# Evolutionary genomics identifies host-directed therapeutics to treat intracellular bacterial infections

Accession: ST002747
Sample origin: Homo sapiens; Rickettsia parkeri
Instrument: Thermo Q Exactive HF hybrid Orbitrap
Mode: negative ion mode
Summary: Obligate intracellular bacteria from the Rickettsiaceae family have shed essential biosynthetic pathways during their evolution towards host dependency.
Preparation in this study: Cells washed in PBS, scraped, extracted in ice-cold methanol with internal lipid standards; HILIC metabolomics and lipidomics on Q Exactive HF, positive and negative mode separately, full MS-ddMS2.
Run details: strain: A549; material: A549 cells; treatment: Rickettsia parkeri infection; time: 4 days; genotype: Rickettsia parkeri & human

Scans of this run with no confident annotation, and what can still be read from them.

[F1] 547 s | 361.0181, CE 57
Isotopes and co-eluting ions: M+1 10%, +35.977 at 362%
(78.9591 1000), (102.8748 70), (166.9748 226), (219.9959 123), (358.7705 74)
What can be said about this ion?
Tentative composition C9H14O13P-. (p = 0.65).
Annotated peaks: 78.9591: O3P-; 166.9748: C3H4O6P-

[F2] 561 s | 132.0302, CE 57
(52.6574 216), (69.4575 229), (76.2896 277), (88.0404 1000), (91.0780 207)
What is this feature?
[M-H]- of C4H7NO4; best candidate, uncertain: Aspartic acid, NC(CC(=O)O)C(=O)O. Class: Carboxylic acids and derivatives. This scan alone may not settle the call. (p = 0.52).
Candidates for C4H7NO4 [M-H]-, with the chance of each: Aspartic acid, NC(CC(=O)O)C(=O)O (52%); Iminodiacetic acid, O=C(O)CNCC(=O)O (6%); something else (42%)
Annotated peaks: 88.0404: C3H6NO2-

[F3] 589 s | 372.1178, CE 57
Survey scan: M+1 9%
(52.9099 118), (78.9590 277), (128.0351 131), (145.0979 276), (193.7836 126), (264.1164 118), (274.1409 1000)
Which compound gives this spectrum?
Mass differences fit H3PO4 to 274.1409. Ranked ion formulas (unconfirmed): C11H23N3O9P-, score 0.26. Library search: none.
